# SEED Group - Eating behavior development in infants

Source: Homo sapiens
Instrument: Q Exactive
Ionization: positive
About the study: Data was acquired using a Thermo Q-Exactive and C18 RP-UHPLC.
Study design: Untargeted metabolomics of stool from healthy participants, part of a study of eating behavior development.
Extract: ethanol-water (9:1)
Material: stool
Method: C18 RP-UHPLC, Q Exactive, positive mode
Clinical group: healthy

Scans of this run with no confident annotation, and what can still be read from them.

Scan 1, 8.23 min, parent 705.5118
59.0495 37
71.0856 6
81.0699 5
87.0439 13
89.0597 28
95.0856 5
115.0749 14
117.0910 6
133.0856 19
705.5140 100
Candidate ion formulas, none certain: C38H73O11+, score 0.64. Top candidate: [M+H]+ of C38H72O11. If C38H73O11+: assigned ions: 117.0910 C6H13O2+, 115.0749 C6H11O2+, 95.0856 C7H11+, 87.0439 C4H7O2+, 81.0699 C6H9+, 71.0856 C5H11+, 59.0495 C3H7O+. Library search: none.

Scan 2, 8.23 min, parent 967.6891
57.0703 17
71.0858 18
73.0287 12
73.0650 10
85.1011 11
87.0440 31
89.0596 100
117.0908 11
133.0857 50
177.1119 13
Fragments with one fitting formula: 117.0908 C6H13O2+, 89.0596 C4H9O2+, 87.0440 C4H7O2+, 85.1011 C6H13+, 73.0650 C4H9O+, 73.0287 C3H5O2+, 71.0858 C5H11+, 57.0703 C4H9+. Commonly read as 89.0596 (polyethylene glycol unit), though other structures fit. Formula: undetermined. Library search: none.

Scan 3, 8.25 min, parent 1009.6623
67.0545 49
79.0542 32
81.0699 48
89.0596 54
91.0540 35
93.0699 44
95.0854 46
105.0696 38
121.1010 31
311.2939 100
Fragments with one fitting formula: 121.1010 C9H13+, 105.0696 C8H9+, 95.0854 C7H11+, 93.0699 C7H9+, 91.0540 C7H7+, 89.0596 C4H9O2+, 81.0699 C6H9+, 79.0542 C6H7+, 67.0545 C5H7+. Commonly read as 91.0540 (benzyl or tropylium), 89.0596 (polyethylene glycol unit), though other structures fit. Formula: undetermined. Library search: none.

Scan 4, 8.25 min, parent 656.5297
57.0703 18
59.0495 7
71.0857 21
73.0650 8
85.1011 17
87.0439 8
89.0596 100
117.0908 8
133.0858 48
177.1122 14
[M+NH4]+ of C34H70O10; probably CCCCCCCCCCCCCCCCOCCOCCOCCOCCOCCOCCOCCOCCOCCO or a near isomer. Likely class: Organooxygen compounds. (p = 0.70).
Candidates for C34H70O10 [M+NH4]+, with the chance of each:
  CCCCCCCCCCCCCCCCOCCOCCOCCOCCOCCOCCOCCOCCOCCO, p=70%
  other, p=30%
Assigned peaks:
  117.0908 C6H13O2+
  87.0439 C4H7O2+
  85.1011 C6H13+
  73.0650 C4H9O+
  71.0857 C5H11+
  59.0495 C3H7O+
  57.0703 C4H9+

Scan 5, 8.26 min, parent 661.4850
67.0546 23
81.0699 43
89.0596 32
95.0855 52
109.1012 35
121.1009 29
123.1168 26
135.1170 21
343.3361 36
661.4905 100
Fragments with one fitting formula: 135.1170 C10H15+, 123.1168 C9H15+, 121.1009 C9H13+, 109.1012 C8H13+, 95.0855 C7H11+, 89.0596 C4H9O2+, 81.0699 C6H9+, 67.0546 C5H7+. Commonly read as 89.0596 (polyethylene glycol unit), though other structures fit. Candidate ion formulas, none certain: C36H69O10+, score 0.36. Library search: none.

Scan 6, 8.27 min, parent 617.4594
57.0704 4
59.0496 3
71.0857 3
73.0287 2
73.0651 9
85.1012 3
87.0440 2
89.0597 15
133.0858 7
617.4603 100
[M+Na]+ of C32H66O9; a weak lead is CCCCCCCCCCCCCCCCOCCOCCOCCOCCOCCOCCOCCOCCO or something close to it. Another ion of the same compound would help confirm this. (p = 0.51).
Assigned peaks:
  617.4603 C32H66NaO9+ (precursor)
  87.0440 C4H7O2+
  85.1012 C6H13+
  73.0651 C4H9O+
  73.0287 C3H5O2+
  71.0857 C5H11+
  59.0496 C3H7O+
  57.0704 C4H9+

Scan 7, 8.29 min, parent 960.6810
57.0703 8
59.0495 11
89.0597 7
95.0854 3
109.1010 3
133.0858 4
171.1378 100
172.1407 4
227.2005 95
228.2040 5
Fragments with one fitting formula: 171.1378 C10H19O2+, 89.0597 C4H9O2+, 59.0495 C3H7O+, 57.0703 C4H9+. Formula: undetermined. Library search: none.

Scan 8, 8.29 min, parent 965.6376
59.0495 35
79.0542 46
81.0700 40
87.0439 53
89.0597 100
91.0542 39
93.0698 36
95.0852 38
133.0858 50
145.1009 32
Fragments with one fitting formula: 145.1009 C11H13+, 95.0852 C7H11+, 93.0698 C7H9+, 91.0542 C7H7+, 89.0597 C4H9O2+, 87.0439 C4H7O2+, 81.0700 C6H9+, 79.0542 C6H7+, 59.0495 C3H7O+. Commonly read as 91.0542 (benzyl or tropylium), 89.0597 (polyethylene glycol unit), though other structures fit. Formula: undetermined. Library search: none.

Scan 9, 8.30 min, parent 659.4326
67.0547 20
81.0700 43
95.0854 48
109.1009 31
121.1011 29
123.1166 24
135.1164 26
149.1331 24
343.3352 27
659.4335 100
[M+Na]+ of C33H64O11; a weak lead is CCCCCCCCCCCCCCCC(=O)OCCOCCOCCOCCOCCOCCOCCOCC(=O)OC or something close to it. Another ion of the same compound would help confirm this. (p = 0.50).
Assigned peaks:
  659.4335 C33H64NaO11+ (precursor)
  343.3352 C25H43+
  149.1331 C11H17+
  135.1164 C10H15+
  123.1166 C9H15+
  121.1011 C9H13+
  109.1009 C8H13+
  95.0854 C7H11+
  81.0700 C6H9+
  67.0547 C5H7+

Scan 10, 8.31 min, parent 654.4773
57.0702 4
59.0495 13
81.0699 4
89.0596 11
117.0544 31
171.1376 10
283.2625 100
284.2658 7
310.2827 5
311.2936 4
[M+NH4]+ of C33H64O11; a weak lead is CCCCCCCCCCCCCCCC(=O)OCCOCCOCCOCCOCCOCCOCCOCC(=O)OC or something close to it. (p = 0.51).
Candidates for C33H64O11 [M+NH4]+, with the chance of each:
  CCCCCCCCCCCCCCCC(=O)OCCOCCOCCOCCOCCOCCOCCOCCC(=O)O, p=30%
  CCCCCCCCCCCCCCCC(=O)OCCOCCOCCOCCOCCOCCOCCOCC(=O)OC, p=30%
  other, p=40%
Assigned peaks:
  311.2936 C20H39O2+
  283.2625 C18H35O2+
  171.1376 C10H19O2+
  117.0544 C5H9O3+
  89.0596 C4H9O2+
  81.0699 C6H9+
  59.0495 C3H7O+

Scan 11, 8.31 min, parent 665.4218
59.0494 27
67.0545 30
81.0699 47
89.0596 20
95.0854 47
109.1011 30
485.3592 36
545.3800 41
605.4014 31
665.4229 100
Best ion formula, uncertain: C35H62NaO10+. (p = 0.77).
Assigned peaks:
  665.4229 C35H62NaO10+ (precursor)
  605.4014 C33H58NaO8+ (C2H4O2 lost)
  545.3800 C31H54NaO6+ (C4H8O4 lost)
  485.3592 C29H50NaO4+ (C6H12O6 lost)
  109.1011 C8H13+
  95.0854 C7H11+
  81.0699 C6H9+
  67.0545 C5H7+
  59.0494 C3H7O+

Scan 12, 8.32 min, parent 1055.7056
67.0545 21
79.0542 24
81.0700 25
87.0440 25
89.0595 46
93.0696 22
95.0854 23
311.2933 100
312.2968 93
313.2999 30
Likely formula C52H104O19 ([M+Na]+, ion C52H104NaO19+). Another ion of the same compound would help confirm this. (p = 0.84).
Assigned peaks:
  311.2933 C20H39O2+
  95.0854 C7H11+
  93.0696 C7H9+
  89.0595 C4H9O2+
  87.0440 C4H7O2+
  81.0700 C6H9+
  79.0542 C6H7+
  67.0545 C5H7+

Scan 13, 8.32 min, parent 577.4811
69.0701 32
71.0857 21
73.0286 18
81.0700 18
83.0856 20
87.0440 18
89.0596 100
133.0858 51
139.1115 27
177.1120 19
Fragments with one fitting formula: 139.1115 C9H15O+, 89.0596 C4H9O2+, 87.0440 C4H7O2+, 83.0856 C6H11+, 81.0700 C6H9+, 73.0286 C3H5O2+, 71.0857 C5H11+, 69.0701 C5H9+. Commonly read as 89.0596 (polyethylene glycol unit), though other structures fit. Formula: undetermined. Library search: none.

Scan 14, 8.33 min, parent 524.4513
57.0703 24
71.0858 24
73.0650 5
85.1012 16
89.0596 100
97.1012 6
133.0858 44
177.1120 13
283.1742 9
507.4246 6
[M+NH4]+ of C28H58O7; a weak lead is CCCCCCCCCCCCCCCCOCCOCCOCCOCCOCCOCCO or something close to it. Likely class: Organooxygen compounds. (p = 0.66).
Candidates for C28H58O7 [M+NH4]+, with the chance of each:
  CCCCCCCCCCCCCCCCOCCOCCOCCOCCOCCOCCO, p=66%
  other, p=34%
Assigned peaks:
  507.4246 C28H59O7+ (NH3 lost)
  283.1742 C12H27O7+
  97.1012 C7H13+
  85.1012 C6H13+
  73.0650 C4H9O+
  71.0858 C5H11+
  57.0703 C4H9+

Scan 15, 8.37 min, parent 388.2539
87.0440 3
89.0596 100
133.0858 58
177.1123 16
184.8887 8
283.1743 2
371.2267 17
[M+NH4]+ of C16H34O9, probably Octaethylene glycol, OCCOCCOCCOCCOCCOCCOCCOCCO. Likely class: Organooxygen compounds. (p = 0.90).
Candidates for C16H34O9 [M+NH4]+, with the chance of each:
  Octaethylene glycol, OCCOCCOCCOCCOCCOCCOCCOCCO, p=90%
  other, p=10%
Assigned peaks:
  371.2267 C16H35O9+ (NH3 lost)
  177.1123 C8H17O4+ from *CCOCCOCCOCCO
  89.0596 C4H9O2+ from *CCOCCO

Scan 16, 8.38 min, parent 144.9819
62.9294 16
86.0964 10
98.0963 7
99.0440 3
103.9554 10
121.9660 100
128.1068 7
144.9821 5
Reads as inorganic or metal-containing ion. (p = 0.80)

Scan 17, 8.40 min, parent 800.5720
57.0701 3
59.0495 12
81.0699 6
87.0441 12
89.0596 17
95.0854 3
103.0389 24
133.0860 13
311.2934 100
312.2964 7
[M+NH4]+ of C40H78O14; probably CCCCCCCCCCCCCCCCCC(=O)OCCOCCOCCOCCOCCOCCOCCOCCOCCOCCOCC(=O)O or a near isomer. (p = 0.73).
Candidates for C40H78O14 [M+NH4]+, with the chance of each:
  CCCCCCCCCCCCCCCCCC(=O)OCCOCCOCCOCCOCCOCCOCCOCCOCCOCCOCC(=O)O, p=73%
  other, p=27%
Assigned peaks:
  311.2934 C20H39O2+
  103.0389 C4H7O3+
  89.0596 C4H9O2+
  87.0441 C4H7O2+
  81.0699 C6H9+
  59.0495 C3H7O+

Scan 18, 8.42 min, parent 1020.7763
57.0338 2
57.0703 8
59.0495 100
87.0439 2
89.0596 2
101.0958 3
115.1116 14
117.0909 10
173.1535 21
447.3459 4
Fragments with one fitting formula: 173.1535 C10H21O2+, 117.0909 C6H13O2+, 115.1116 C7H15O+, 59.0495 C3H7O+, 57.0703 C4H9+. Formula: undetermined. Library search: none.

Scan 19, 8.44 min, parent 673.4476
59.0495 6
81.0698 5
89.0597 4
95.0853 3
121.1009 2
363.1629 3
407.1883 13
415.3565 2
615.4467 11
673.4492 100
[M+Na]+ of C34H66O11; a weak lead is CCCCCCCCCCCCCCCCCC(=O)OCCOCCOCCOCCOCCOCCOCCOCC(=O)O or something close to it. Likely class: Carboxylic acids and derivatives. This scan alone may not settle the call. (p = 0.54).
Candidates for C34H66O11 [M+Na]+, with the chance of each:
  CCCCCCCCCCCCCCCCCC(=O)OCCOCCOCCOCCOCCOCCOCCOCC(=O)O, p=54%
  other, p=46%
Assigned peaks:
  673.4492 C34H66NaO11+ (precursor)
  615.4467 C34H63O9+ (H3NaO2 lost)
  407.1883 C16H32NaO10+
  121.1009 C9H13+
  95.0853 C7H11+
  89.0597 C4H9O2+
  81.0698 C6H9+
  59.0495 C3H7O+

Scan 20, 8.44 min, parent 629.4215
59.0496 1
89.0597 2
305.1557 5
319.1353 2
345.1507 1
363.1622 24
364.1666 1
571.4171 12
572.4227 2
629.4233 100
[M+Na]+ of C32H62O10; a weak lead is CCCCCCCCCCCCCCCCCC(=O)OCCOCCOCCOCCOCCOCCOCC(=O)O or something close to it. Likely class: Carboxylic acids and derivatives. (p = 0.51).
Candidates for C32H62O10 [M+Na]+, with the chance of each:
  CCCCCCCCCCCCCCCCCC(=O)OCCOCCOCCOCCOCCOCCOCC(=O)O, p=51%
  other, p=49%
Assigned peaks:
  629.4233 C32H62NaO10+ (precursor)
  363.1622 C14H28NaO9+
  319.1353 C12H24NaO8+
  305.1557 C12H26NaO7+
  89.0597 C4H9O2+
  59.0496 C3H7O+

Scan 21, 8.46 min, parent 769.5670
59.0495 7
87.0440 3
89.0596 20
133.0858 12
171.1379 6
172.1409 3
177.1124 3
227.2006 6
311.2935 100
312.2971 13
[M+H]+ of C40H80O13; a weak lead is CCCCCCCCCCCCCCCCCC(=O)OCCOCCOCCOCCOCCOCCOCCOCCOCCOCCOCCO or something close to it. (p = 0.67).
Candidates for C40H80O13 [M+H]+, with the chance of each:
  CCCCCCCCCCCCCCCCCC(=O)OCCOCCOCCOCCOCCOCCOCCOCCOCCOCCOCCO, p=67%
  other, p=33%
Assigned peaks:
  311.2935 C20H39O2+
  227.2006 C14H27O2+
  171.1379 C10H19O2+
  89.0596 C4H9O2+
  59.0495 C3H7O+

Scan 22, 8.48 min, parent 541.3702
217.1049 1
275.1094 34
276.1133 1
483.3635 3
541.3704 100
[M+Na]+ of C28H54O8; probably CCCCCCCCCCCCCCCCCC(=O)OCCOCCOCCOCCOCC(=O)O or a near isomer. (p = 0.79).
Candidates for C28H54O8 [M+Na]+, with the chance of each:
  CCCCCCCCCCCCCCCCCC(=O)OCCOCCOCCOCCOCC(=O)O, p=79%
  other, p=21%
Assigned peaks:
  541.3704 C28H54NaO8+ (precursor)
  483.3635 C26H52NaO6+ (C2H2O2 lost)
  275.1094 C10H20NaO7+
  217.1049 C8H18NaO5+

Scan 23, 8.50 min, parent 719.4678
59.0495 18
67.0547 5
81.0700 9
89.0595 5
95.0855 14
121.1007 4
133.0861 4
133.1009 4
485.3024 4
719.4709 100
Fragments with one fitting formula: 121.1007 C9H13+, 95.0855 C7H11+, 89.0595 C4H9O2+, 81.0700 C6H9+, 67.0547 C5H7+, 59.0495 C3H7O+. Commonly read as 89.0595 (polyethylene glycol unit), though other structures fit. Formula: undetermined. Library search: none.

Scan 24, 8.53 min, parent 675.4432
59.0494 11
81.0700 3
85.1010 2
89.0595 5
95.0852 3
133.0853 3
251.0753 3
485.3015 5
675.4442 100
Fragments with one fitting formula: 95.0852 C7H11+, 89.0595 C4H9O2+, 85.1010 C6H13+, 81.0700 C6H9+, 59.0494 C3H7O+. Commonly read as 89.0595 (polyethylene glycol unit), though other structures fit. Formula: undetermined. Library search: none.

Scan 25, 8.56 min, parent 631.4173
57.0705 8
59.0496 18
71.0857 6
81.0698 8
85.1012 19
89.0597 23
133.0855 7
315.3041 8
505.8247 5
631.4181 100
Fragments with one fitting formula: 89.0597 C4H9O2+, 85.1012 C6H13+, 81.0698 C6H9+, 71.0857 C5H11+, 59.0496 C3H7O+, 57.0705 C4H9+. Commonly read as 89.0597 (polyethylene glycol unit), though other structures fit. Candidate ion formulas, none certain: C35H60NaO8+, score 0.19; C37H59O8+, score 0.17. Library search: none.

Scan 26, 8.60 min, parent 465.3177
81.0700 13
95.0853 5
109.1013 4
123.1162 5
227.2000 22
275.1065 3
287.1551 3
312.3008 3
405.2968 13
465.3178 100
Likely formula C25H46O6 ([M+Na]+, ion C25H46NaO6+). This scan alone may not settle the call. (p = 0.92).
Candidates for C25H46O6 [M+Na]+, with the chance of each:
  CCCCCCCCCCCCCCCCC(OC(C)=O)C(COC(C)=O)OC(C)=O (in silico), p=8%
  other, p=92%
Assigned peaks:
  465.3178 C25H46NaO6+ (precursor)
  405.2968 C23H42NaO4+ (C2H4O2 lost)
  227.2000 C14H27O2+
  123.1162 C9H15+
  109.1013 C8H13+
  95.0853 C7H11+
  81.0700 C6H9+

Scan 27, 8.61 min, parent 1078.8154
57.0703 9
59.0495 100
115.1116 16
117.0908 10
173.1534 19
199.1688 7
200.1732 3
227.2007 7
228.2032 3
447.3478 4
Fragments with one fitting formula: 173.1534 C10H21O2+, 117.0908 C6H13O2+, 115.1116 C7H15O+, 59.0495 C3H7O+, 57.0703 C4H9+. Formula: undetermined. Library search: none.

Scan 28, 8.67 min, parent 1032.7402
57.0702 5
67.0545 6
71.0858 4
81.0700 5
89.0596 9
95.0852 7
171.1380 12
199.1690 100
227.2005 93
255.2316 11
Fragments with one fitting formula: 171.1380 C10H19O2+, 95.0852 C7H11+, 89.0596 C4H9O2+, 81.0700 C6H9+, 67.0545 C5H7+. Formula: undetermined. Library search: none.

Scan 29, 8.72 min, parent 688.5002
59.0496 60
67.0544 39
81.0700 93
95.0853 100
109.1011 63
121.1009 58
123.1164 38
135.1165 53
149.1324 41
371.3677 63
Best ion formula, uncertain: C37H70NO10+. Another ion of the same compound would help confirm this. (p = 0.65).
Assigned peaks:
  371.3677 C27H47+
  149.1324 C11H17+
  135.1165 C10H15+
  123.1164 C9H15+
  121.1009 C9H13+
  109.1011 C8H13+
  95.0853 C7H11+
  81.0700 C6H9+
  67.0544 C5H7+
  59.0496 C3H7O+

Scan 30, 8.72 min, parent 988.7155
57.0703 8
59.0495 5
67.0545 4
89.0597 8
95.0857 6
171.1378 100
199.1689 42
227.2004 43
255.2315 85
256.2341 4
Best ion formula, uncertain: C50H102NO17+. (p = 0.68).
Candidates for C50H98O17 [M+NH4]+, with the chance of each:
  CCCCCCCCCCCCCC(=O)OCCOCCOCCOCCOCCOCCOCCOCCOCCOCCOCCOCCOCCOCCOC(=O)CCCCCCC (in silico), p=17%
  other, p=83%
Assigned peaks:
  255.2315 C16H31O2+
  227.2004 C14H27O2+
  199.1689 C12H23O2+
  171.1378 C10H19O2+
  95.0857 C7H11+
  89.0597 C4H9O2+
  59.0495 C3H7O+
  57.0703 C4H9+

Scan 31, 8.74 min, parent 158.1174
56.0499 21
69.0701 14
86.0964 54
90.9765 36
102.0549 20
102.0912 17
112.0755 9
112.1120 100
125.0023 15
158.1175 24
Likely formula C8H15NO2 ([M+H]+, ion C8H16NO2+). Likely class: Carboxylic acids and derivatives. (p = 0.88).
Candidates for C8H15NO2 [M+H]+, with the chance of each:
  2-(ethenylamino)-4-methylpentanoic acid, C=CNC(CC(C)C)C(=O)O, p=7%
  2-methyl-4-(2-methylpropyl)-1,3-oxazolidin-5-one, CC(C)CC1NC(C)OC1=O, p=7%
  other, p=86%
Assigned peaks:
  158.1175 C8H16NO2+ (precursor)
  112.1120 C7H14N+ (CH2O2 lost)
  112.0755 C6H10NO+ (C2H6O lost)
  102.0912 C5H12NO+ (C3H4O lost)
  102.0549 C4H8NO2+ (C4H8 lost)
  86.0964 C5H12N+ (C3H4O2 lost)
  69.0701 C5H9+ (C3H7NO2 lost)
  56.0499 C3H6N+ (C5H10O2 lost)

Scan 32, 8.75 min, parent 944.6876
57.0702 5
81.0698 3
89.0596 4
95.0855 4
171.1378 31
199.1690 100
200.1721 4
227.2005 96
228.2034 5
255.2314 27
Likely formula C48H94O16 ([M+NH4]+, ion C48H98NO16+). Likely class: Glycerolipids. (p = 0.88).
Candidates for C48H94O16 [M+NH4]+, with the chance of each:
  CCCCCCCCCCCCCC(=O)OCCOCCOCCOCCOCCOCCOCCOCCOCCOCCOCCOCCOCCOC(=O)CCCCCCC (in silico), p=11%
  CCCCCCCCCCCC(=O)OCCOCCOCCOCCOCCOCCOCCOCCOCCOCCOCCOCCOCCOC(=O)CCCCCCCCC (in silico), p=10%
  other, p=79%
Assigned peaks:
  255.2314 C16H31O2+
  227.2005 C14H27O2+
  199.1690 C12H23O2+
  171.1378 C10H19O2+
  89.0596 C4H9O2+
  57.0702 C4H9+

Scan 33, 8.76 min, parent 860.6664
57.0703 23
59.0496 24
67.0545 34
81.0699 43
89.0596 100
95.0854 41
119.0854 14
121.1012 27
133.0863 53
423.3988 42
Best ion formula, uncertain: C44H94NO14+. (p = 0.67).
Candidates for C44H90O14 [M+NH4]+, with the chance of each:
  CCCCCCCCCCCCCCCCCCOCCOCCOCCOCCOCCOCCOCCOCCOCCOCCOCCOCCOCCO, p=29%
  other, p=71%
Assigned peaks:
  423.3988 C31H51+
  121.1012 C9H13+
  119.0854 C9H11+
  95.0854 C7H11+
  89.0596 C4H9O2+
  81.0699 C6H9+
  67.0545 C5H7+
  59.0496 C3H7O+
  57.0703 C4H9+

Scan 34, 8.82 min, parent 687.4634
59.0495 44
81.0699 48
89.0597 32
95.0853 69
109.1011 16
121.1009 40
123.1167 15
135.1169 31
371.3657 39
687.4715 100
Fragments with one fitting formula: 135.1169 C10H15+, 123.1167 C9H15+, 121.1009 C9H13+, 109.1011 C8H13+, 95.0853 C7H11+, 89.0597 C4H9O2+, 81.0699 C6H9+, 59.0495 C3H7O+. Commonly read as 89.0597 (polyethylene glycol unit), though other structures fit. Candidate ion formulas, none certain: C37H67O11+, score 0.12. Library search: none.
